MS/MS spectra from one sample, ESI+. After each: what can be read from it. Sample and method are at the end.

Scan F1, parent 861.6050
strong (>30%): 118.1227 [C6H16NO+] 153.1276 [C10H17O+] 212.1648 [C12H22NO2+] 240.1597 [C13H22NO3+] 679.5264 [C39H71N2O7+]
medium (5-30%): 169.1338 [C9H17N2O+] 171.1382 [C10H19O2+] 241.1631 258.1703 [C13H24NO4+] 321.2541 [C19H33N2O2+] 339.2647 [C19H35N2O3+] 491.3849 [C29H51N2O4+] 509.3954 [C29H53N2O5+] 598.4324 [C33H60NO8+] 680.5300
weak (<5%): 135.1170 [C10H15+] 222.1492 [C13H20NO2+] 715.5472 [C39H75N2O9+]
Result: Tentatively CCCCCCCC(CC(=O)NC(CO)C(=O)NC(CO)CC(C)C)OC(=O)CC(CCCCCCC)OC(=O)CC(CCCCCCC)OC1OC(C)C(O)C(O)C1O or a related isomer (C45H84N2O13, [M+H]+). It comes off at 500 s.
Ranked candidates for C45H84N2O13 [M+H]+: CCCCCCCC(CC(=O)NC(CO)C(=O)NC(CO)CC(C)C)OC(=O)CC(CCCCCCC)OC(=O)CC(CCCCCCC)OC1OC(C)C(O)C(O)C1O, p=0.11; none of these, p=0.89

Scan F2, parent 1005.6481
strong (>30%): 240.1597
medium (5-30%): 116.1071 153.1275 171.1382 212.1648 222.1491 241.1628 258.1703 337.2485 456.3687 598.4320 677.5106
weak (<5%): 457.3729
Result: Small ions: 171.1382 C10H19O2+, 153.1275 C10H17O+, 116.1071 C6H14NO+. It comes off at 493 s.

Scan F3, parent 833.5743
strong (>30%): 118.1227 [C6H16NO+] 153.1275 [C10H17O+] 212.1284 [C11H18NO3+] 212.1647 [C12H22NO2+] 240.1597 [C13H22NO3+] 651.4951 [C37H67N2O7+]
medium (5-30%): 125.0962 [C8H13O+] 143.1068 [C8H15O2+] 169.1337 [C9H17N2O+] 171.1381 [C10H19O2+] 184.1334 [C10H18NO2+] 241.1631 258.1704 [C13H24NO4+] 293.2226 [C17H29N2O2+] 321.2540 [C19H33N2O2+] 339.2646 [C19H35N2O3+] 491.3849 [C29H51N2O4+] 509.3955 [C29H53N2O5+] 570.4007 [C31H56NO8+] 652.4983 687.5162 [C37H71N2O9+]
weak (<5%): 222.1492 [C13H20NO2+] 400.2697 [C21H38NO6+] 463.3534 [C27H47N2O4+] 524.3947 [C30H54NO6+]
Result: C43H81N2O13+; most likely C43H80N2O13 as [M+H]+. No structure assigned. It comes off at 494 s.

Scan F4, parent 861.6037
strong (>30%): 118.1227 [C6H16NO+] 153.1276 [C10H17O+] 212.1647 [C12H22NO2+] 240.1597 [C13H22NO3+] 679.5264 [C39H71N2O7+]
medium (5-30%): 169.1337 [C9H17N2O+] 171.1382 [C10H19O2+] 241.1632 258.1703 [C13H24NO4+] 321.2541 [C19H33N2O2+] 339.2648 [C19H35N2O3+] 491.3850 [C29H51N2O4+] 509.3954 [C29H53N2O5+] 598.4328 [C33H60NO8+] 680.5292
weak (<5%): 135.1169 [C10H15+] 222.1490 [C13H20NO2+] 715.5504 [C44H75O7+]
Result: Tentatively CCCCCCCC(CC(=O)NC(CO)C(=O)NC(CO)CC(C)C)OC(=O)CC(CCCCCCC)OC(=O)CC(CCCCCCC)OC1OC(C)C(O)C(O)C1O or a related isomer (C45H84N2O13, [M+H]+). It comes off at 501 s.
Ranked candidates for C45H84N2O13 [M+H]+: CCCCCCCC(CC(=O)NC(CO)C(=O)NC(CO)CC(C)C)OC(=O)CC(CCCCCCC)OC(=O)CC(CCCCCCC)OC1OC(C)C(O)C(O)C1O, p=0.11; none of these, p=0.89

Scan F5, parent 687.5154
strong (>30%): 118.1227 [C6H16NO+] 153.1276 [C10H17O+] 169.1338 [C9H17N2O+] 184.1336 [C10H18NO2+] 212.1284 [C11H18NO3+] 212.1648 [C12H22NO2+] 240.1597 [C13H22NO3+] 293.2225 [C17H29N2O2+] 321.2539 [C19H33N2O2+] 651.4960 [C37H67N2O7+]
medium (5-30%): 100.1121 [C6H14N+] 109.1014 [C8H13+] 111.0806 [C7H11O+] 123.0418 123.0803 [C8H11O+] 125.0962 [C8H13O+] 135.1170 [C10H15+] 137.0576 143.1069 [C8H15O2+] 171.1381 [C10H19O2+] 181.0834 187.1443 [C9H19N2O2+] 237.1103 311.2335 [C17H31N2O3+] 339.2644 [C19H35N2O3+] 463.3533 491.3831 652.4980
Result: C37H71N2O9+; most likely C37H70N2O9 as [M+H]+. No structure assigned. It comes off at 495 s.

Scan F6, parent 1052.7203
strong (>30%): 240.1596 [C13H22NO3+] 598.4319 [C33H60NO8+] 679.5262 [C39H71N2O7+]
medium (5-30%): 118.1227 [C6H16NO+] 153.1275 [C10H17O+] 171.1381 [C10H19O2+] 212.1647 [C12H22NO2+] 241.1630 258.1703 [C13H24NO4+] 321.2539 [C19H33N2O2+] 339.2646 [C19H35N2O3+] 428.3010 [C23H42NO6+] 491.3848 [C29H51N2O4+] 509.3951 [C29H53N2O5+] 552.4260 599.4354 680.5295 715.5473 [C39H75N2O9+]
weak (<5%): 716.5505
Result: Best ion formula, uncertain: C53H102N3O17+. It comes off at 498 s.

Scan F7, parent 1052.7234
strong (>30%): 240.1598 [C13H22NO3+] 598.4324 [C33H60NO8+] 679.5266 [C39H71N2O7+]
medium (5-30%): 118.1228 [C6H16NO+] 153.1276 [C10H17O+] 171.1381 [C10H19O2+] 212.1649 [C12H22NO2+] 241.1632 258.1702 [C13H24NO4+] 321.2541 [C19H33N2O2+] 339.2650 [C19H35N2O3+] 428.3010 [C23H42NO6+] 491.3855 [C29H51N2O4+] 509.3957 [C29H53N2O5+] 552.4269 680.5303 715.5477 [C39H75N2O9+]
weak (<5%): 169.1338 [C9H17N2O+] 222.1491 [C13H20NO2+] 599.4360
Result: Best ion formula, uncertain: C53H102N3O17+. It comes off at 502 s.

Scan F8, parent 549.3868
strong (>30%): 549.3875 [C29H54N2NaO6+ (precursor)]
medium (5-30%): 379.2569 [C19H36N2NaO4+]
weak (<5%): 361.2461 [C19H34N2NaO3+] 380.2604 531.3770 [C29H52N2NaO5+]
Result: Best ion formula, uncertain: C29H54N2NaO6+. Likely class: Carboxylic acids and derivatives. It comes off at 489 s.

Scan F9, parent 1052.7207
strong (>30%): 240.1597 [C13H22NO3+] 598.4322 [C33H60NO8+] 679.5264 [C39H71N2O7+]
medium (5-30%): 118.1228 [C6H16NO+] 153.1276 [C10H17O+] 169.1337 [C9H17N2O+] 171.1381 [C10H19O2+] 212.1648 [C12H22NO2+] 241.1632 258.1703 [C13H24NO4+] 321.2538 [C19H33N2O2+] 339.2650 [C19H35N2O3+] 428.3011 [C23H42NO6+] 491.3847 [C29H51N2O4+] 509.3964 [C29H53N2O5+] 680.5297 715.5475 [C39H75N2O9+]
weak (<5%): 552.4254 599.4348 716.5500
Result: Best ion formula, uncertain: C53H102N3O17+. It comes off at 502 s.

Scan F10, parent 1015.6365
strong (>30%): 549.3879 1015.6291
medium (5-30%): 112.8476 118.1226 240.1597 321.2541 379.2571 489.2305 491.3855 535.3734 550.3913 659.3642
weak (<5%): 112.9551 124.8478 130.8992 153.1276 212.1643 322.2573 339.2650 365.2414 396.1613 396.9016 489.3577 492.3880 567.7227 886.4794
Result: Small ions: 153.1276 C10H17O+, 118.1226 C6H16NO+. It comes off at 489 s.

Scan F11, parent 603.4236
strong (>30%): 603.4244 [C34H60NaO7+ (precursor)]
medium (5-30%): 295.1520 [C14H24NaO5+]
weak (<5%): 109.0649 [C7H9O+] 111.0806 [C7H11O+] 113.0598 [C6H9O2+] 123.0417 [C5H8NaO2+] 123.0805 [C8H11O+] 123.1170 [C9H15+] 133.1011 [C10H13+] 209.0789 [C9H14NaO4+] 279.1579 [C14H24NaO4+] 331.2606 [C20H36NaO2+] 347.2560 [C20H36NaO3+] 349.1997 [C18H30NaO5+] 351.2144 [C18H32NaO5+] 585.3749 585.4149 [C34H58NaO6+] 592.3665
Result: Best ion formula, uncertain: C34H60NaO7+. It comes off at 488 s.

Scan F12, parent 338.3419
strong (>30%): 109.1013 [C8H13+] 123.1170 [C9H15+] 135.1169 [C10H15+] 209.0787 303.3050 [C22H39+] 321.3157 [C22H41O+] 338.3421 [C22H44NO+ (precursor)]
medium (5-30%): 100.0757 [C5H10NO+] 107.0856 [C8H11+] 111.0806 [C7H11O+] 111.1169 [C8H15+] 114.0914 [C6H12NO+] 121.1013 [C9H13+] 123.0418 123.0805 [C8H11O+] 125.0963 [C8H13O+] 125.1325 [C9H17+] 128.1070 [C7H14NO+] 137.0574 137.1328 [C10H17+] 139.1118 [C9H15O+] 142.1227 [C8H16NO+] 149.1328 [C11H17+] 153.1276 [C10H17O+] 163.1484 [C12H19+] 169.1339 191.1795 297.1326
Result: Tentatively the lipid FA 22:1 amide (C22H43NO, [M+H]+). It comes off at 492 s.

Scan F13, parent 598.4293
strong (>30%): 153.1276 [C10H17O+] 212.1647 [C12H22NO2+] 240.1597 [C13H22NO3+]
medium (5-30%): 135.1169 [C10H15+] 241.1631 258.1703 [C13H24NO4+]
weak (<5%): 171.1382 [C10H19O2+] 194.1541 [C12H20NO+]
Result: Best ion formula, uncertain: C33H60NO8+. It comes off at 498 s.

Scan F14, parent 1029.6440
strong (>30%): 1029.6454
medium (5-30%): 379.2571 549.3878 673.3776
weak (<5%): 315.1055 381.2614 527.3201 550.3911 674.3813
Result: Best ion formula, uncertain: C51H94N2NaO17+. It comes off at 498 s.

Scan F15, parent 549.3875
strong (>30%): 549.3878 [C29H54N2NaO6+ (precursor)]
medium (5-30%): 379.2572 [C19H36N2NaO4+]
weak (<5%): 380.2606 519.3776 [C28H52N2NaO5+] 531.3770 [C29H52N2NaO5+]
Result: Best ion formula, uncertain: C29H54N2NaO6+. Likely class: Carboxylic acids and derivatives. It comes off at 495 s.

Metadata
Organism or sample type: Variovorax sp. YR750
Acquired on: Q Exactive
Preparation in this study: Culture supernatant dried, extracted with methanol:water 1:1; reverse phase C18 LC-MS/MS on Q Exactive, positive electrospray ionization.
Sample: medium: R2A; extract: methanol-water (1:1); strain: Variovorax sp. YR750; method: C18 reverse phase, positive mode, Q Exactive; material: culture supernatant
Data set: Populus trees 153 microbial isolates
